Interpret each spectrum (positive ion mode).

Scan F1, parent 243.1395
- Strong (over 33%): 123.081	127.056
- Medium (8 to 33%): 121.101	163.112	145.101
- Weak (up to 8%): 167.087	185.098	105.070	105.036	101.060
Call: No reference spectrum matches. No formula scored well. Small ions: 163.112 C11H15O+, 145.101 C11H13+. Observed at 190 s.

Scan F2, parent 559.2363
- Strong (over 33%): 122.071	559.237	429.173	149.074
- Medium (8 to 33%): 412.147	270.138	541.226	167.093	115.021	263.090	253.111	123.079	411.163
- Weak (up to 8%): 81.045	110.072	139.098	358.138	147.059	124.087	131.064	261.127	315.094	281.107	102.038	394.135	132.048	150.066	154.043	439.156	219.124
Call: C23H39N6O6S2+; most likely C23H38N6O6S2 as [M+H]+. No structure assigned. Observed at 192 s.
Peak assignments: 559.237 = C23H39N6O6S2+ precursor; 541.226 = C23H37N6O5S2+; 429.173 = C17H29N6O3S2+; 412.147 = C17H26N5O3S2+; 411.163 = C16H31N2O6S2+; 358.138 = C14H24N5O2S2+; 315.094 = C11H23O6S2+; 261.127 = C11H21N2O3S+; 167.093 = C7H11N4O+; 147.059 = C5H11N2OS+; 139.098 = C6H11N4+; 131.064 = C5H11N2S+; 124.087 = C6H10N3+; 122.071 = C6H8N3+; 115.021 = C5H7OS+; 110.072 = C5H8N3+; 81.045 = C4H5N2+
Structure candidates for C23H38N6O6S2 [M+H]+, most likely first: CC(=C(CCO)SSCCNC(=O)CCNC(=O)C(O)C(C)(C)CO)N(C=O)Cc1cnc(C)nc1N (in silico): 10%; something else: 90%

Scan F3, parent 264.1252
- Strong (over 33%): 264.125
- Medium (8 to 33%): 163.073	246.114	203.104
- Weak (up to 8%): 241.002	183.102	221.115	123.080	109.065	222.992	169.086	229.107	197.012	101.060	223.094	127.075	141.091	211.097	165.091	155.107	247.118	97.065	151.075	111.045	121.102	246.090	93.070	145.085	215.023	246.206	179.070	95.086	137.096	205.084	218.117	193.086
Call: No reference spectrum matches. No formula scored well. Small ions: 109.065 C7H9O+. Observed at 193 s.

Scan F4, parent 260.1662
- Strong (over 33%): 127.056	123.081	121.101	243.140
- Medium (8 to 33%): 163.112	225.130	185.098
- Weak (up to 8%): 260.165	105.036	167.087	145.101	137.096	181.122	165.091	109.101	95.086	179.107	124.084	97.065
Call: Ion formula probably C16H22NO2+. Observed at 195 s.
Peak assignments: 260.165 = C16H22NO2+ precursor; 163.112 = C11H15O+; 145.101 = C11H13+

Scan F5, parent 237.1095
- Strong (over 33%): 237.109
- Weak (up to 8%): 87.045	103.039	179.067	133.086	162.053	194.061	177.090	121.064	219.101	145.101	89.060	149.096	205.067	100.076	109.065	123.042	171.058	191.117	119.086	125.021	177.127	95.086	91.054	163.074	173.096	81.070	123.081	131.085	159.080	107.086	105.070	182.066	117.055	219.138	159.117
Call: Ion formula probably C11H18NaO4+. Observed at 198 s.
Peak assignments: 237.109 = C11H18NaO4+ precursor; 179.067 = C8H12NaO3+; 177.090 = C11H13O2+; 159.080 = C11H11O+; 149.096 = C10H13O+; 145.101 = C11H13+; 133.086 = C6H13O3+; 131.085 = C10H11+; 125.021 = C4H6NaO3+; 123.042 = C5H8NaO2+; 121.064 = C8H9O+; 119.086 = C9H11+; 117.055 = C5H9O3+; 109.065 = C7H9O+; 107.086 = C8H11+; 105.070 = C8H9+; 103.039 = C4H7O3+; 95.086 = C7H11+; 91.054 = C7H7+; 89.060 = C4H9O2+; 87.045 = C4H7O2+; 81.070 = C6H9+

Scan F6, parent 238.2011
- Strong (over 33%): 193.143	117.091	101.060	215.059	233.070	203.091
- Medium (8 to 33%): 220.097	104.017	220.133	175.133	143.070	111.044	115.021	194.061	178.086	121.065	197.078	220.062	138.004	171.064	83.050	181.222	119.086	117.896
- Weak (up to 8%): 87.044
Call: Ion formula probably C11H28NO4+. This scan alone may not settle the call. Observed at 199 s.

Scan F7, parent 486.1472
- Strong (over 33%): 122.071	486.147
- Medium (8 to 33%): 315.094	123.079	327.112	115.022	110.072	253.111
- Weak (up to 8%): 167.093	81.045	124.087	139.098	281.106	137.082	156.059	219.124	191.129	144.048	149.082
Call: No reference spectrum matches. No formula scored well. Small ions: 167.093 C7H11N4O+, 139.098 C6H11N4+, 124.087 C6H10N3+, 122.071 C6H8N3+, 110.072 C5H8N3+, 81.045 C4H5N2+. Observed at 199 s.

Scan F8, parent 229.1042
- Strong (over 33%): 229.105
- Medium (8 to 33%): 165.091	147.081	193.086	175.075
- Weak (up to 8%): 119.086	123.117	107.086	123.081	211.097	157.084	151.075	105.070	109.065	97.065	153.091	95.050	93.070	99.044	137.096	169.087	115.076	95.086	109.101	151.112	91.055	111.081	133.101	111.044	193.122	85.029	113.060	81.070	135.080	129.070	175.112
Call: Ion formula probably C9H18NaO5+. Observed at 200 s.
Peak assignments: 229.105 = C9H18NaO5+ precursor; 169.087 = C9H13O3+; 157.084 = C6H14NaO3+; 153.091 = C9H13O2+; 151.075 = C9H11O2+; 135.080 = C9H11O+; 119.086 = C9H11+; 115.076 = C6H11O2+; 113.060 = C6H9O2+; 111.081 = C7H11O+; 111.044 = C6H7O2+; 109.101 = C8H13+; 109.065 = C7H9O+; 107.086 = C8H11+; 105.070 = C8H9+; 99.044 = C5H7O2+; 97.065 = C6H9O+; 95.086 = C7H11+; 95.050 = C6H7O+; 93.070 = C7H9+; 91.055 = C7H7+; 85.029 = C4H5O2+; 81.070 = C6H9+

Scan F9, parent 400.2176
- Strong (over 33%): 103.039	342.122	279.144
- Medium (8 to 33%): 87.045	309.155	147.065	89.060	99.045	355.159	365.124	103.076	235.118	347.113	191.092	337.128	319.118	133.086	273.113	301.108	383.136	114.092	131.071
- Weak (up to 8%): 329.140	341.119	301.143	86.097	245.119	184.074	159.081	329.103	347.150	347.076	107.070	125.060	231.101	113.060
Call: C16H34NO10+; most likely C16H30O10 as [M+NH4]+. No structure assigned. Likely class: Carboxylic acids and derivatives. Observed at 202 s.
Peak assignments: 309.155 = C13H25O8+; 279.144 = C12H23O7+; 235.118 = C10H19O6+; 191.092 = C8H15O5+; 159.081 = C11H11O+; 147.065 = C6H11O4+; 133.086 = C6H13O3+; 131.071 = C6H11O3+; 125.060 = C7H9O2+; 113.060 = C6H9O2+; 107.070 = C4H11O3+; 103.076 = C5H11O2+; 103.039 = C4H7O3+; 99.045 = C5H7O2+; 89.060 = C4H9O2+; 87.045 = C4H7O2+
Structure candidates for C16H30O10 [M+NH4]+, most likely first: CCOC(=O)COCCOCCOCCOCCOCCOCC(=O)O (in silico): 14%; COC(=O)CCOCCOCCOCCOCCOCCOCC(=O)O: 5%; something else: 81%

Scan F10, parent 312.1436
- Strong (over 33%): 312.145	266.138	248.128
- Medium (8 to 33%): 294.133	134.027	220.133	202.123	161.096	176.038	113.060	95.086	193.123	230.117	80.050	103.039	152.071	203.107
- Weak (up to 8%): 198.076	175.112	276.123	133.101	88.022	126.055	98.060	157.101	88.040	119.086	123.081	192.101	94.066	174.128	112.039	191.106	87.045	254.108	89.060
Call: Likely Domoic acid, CC(=CC=CC(C)C(=O)O)C1CNC(C(=O)O)C1CC(=O)O (C15H21NO6, [M+H]+). Observed at 211 s.
Peak assignments: 312.145 = C15H22NO6+ precursor; 294.133 = C15H20NO5+; 276.123 = C15H18NO4+; 266.138 = C14H20NO4+; 248.128 = C14H18NO3+; 230.117 = C14H16NO2+; 220.133 = C13H18NO2+; 203.107 = C13H15O2+; 202.123 = C13H16NO+; 198.076 = C9H12NO4+; 193.123 = C12H17O2+; 191.106 = C12H15O2+; 175.112 = C12H15O+; 174.128 = C12H16N+; 161.096 = C11H13O+; 157.101 = C12H13+; 152.071 = C8H10NO2+; 133.101 = C10H13+; 126.055 = C6H8NO2+; 119.086 = C9H11+; 113.060 = C6H9O2+; 112.039 = C5H6NO2+; 103.039 = C4H7O3+; 98.060 = C5H8NO+; 95.086 = C7H11+; 94.066 = C6H8N+; 89.060 = C4H9O2+; 88.040 = C3H6NO2+; 87.045 = C4H7O2+; 80.050 = C5H6N+
Structure candidates for C15H21NO6 [M+H]+, most likely first: Domoic acid, CC(=CC=CC(C)C(=O)O)C1CNC(C(=O)O)C1CC(=O)O: 73%; something else: 27%

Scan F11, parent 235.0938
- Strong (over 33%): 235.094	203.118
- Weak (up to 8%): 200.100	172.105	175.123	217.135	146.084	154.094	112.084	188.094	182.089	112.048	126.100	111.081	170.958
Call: Ion formula C11H16NaO4+; adduct and structure open. Another ion of the same compound would help confirm this. Observed at 212 s.

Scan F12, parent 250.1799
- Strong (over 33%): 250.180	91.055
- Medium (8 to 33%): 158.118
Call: C15H24NO2+; most likely C15H24NO2 as [M]+. No structure assigned. Observed at 212 s.
Peak assignments: 250.180 = C15H24NO2+ precursor; 158.118 = C8H16NO2+; 91.055 = C7H7+
Structure candidates, most likely first: C[N+](C)(CCCCCC(=O)O)Cc1ccccc1 as [M]+ (in silico): 21%; 8-(benzylamino)octanoic acid, O=C(O)CCCCCCCNCc1ccccc1 as [M+H]+: 3%; something else: 76%

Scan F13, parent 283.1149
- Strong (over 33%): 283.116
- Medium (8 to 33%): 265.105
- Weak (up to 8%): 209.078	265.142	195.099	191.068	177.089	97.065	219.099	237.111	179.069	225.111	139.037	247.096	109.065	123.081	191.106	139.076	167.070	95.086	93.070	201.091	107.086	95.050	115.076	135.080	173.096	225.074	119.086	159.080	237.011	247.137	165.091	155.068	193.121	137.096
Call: C12H20NaO6+; most likely C12H20O6 as [M+Na]+. No structure assigned. Observed at 216 s.
Peak assignments: 283.116 = C12H20NaO6+ precursor; 265.105 = C12H18NaO5+; 225.074 = C9H14NaO5+; 219.099 = C11H16NaO3+; 209.078 = C9H14NaO4+; 195.099 = C9H16NaO3+; 193.121 = C10H18NaO2+; 191.106 = C12H15O2+; 191.068 = C9H12NaO3+; 179.069 = C8H12NaO3+; 177.089 = C9H14NaO2+; 167.070 = C9H11O3+; 165.091 = C10H13O2+; 159.080 = C11H11O+; 155.068 = C6H12NaO3+; 139.076 = C8H11O2+; 139.037 = C5H8NaO3+; 135.080 = C9H11O+; 119.086 = C9H11+; 115.076 = C6H11O2+; 109.065 = C7H9O+; 107.086 = C8H11+; 97.065 = C6H9O+; 95.086 = C7H11+; 95.050 = C6H7O+; 93.070 = C7H9+

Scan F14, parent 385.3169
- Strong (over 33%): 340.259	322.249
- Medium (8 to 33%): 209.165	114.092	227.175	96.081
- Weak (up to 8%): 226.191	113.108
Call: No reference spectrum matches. No formula scored well. Mass differences fit C2H7N to 340.259. Small ions: 114.092 C6H12NO+, 96.081 C6H10N+. Observed at 217 s.

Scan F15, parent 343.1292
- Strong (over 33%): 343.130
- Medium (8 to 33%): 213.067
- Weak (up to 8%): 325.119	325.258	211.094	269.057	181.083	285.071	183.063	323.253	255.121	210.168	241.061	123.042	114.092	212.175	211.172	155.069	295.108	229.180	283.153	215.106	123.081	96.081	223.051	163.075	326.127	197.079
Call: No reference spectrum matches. No formula scored well. Mass differences fit H2O to 325.119. Small ions: 114.092 C6H12NO+, 96.081 C6H10N+. Observed at 220 s.

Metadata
Source given for the study: environmental samples
Mass spectrometer: Q Exactive
Method: positive mode
Dataset: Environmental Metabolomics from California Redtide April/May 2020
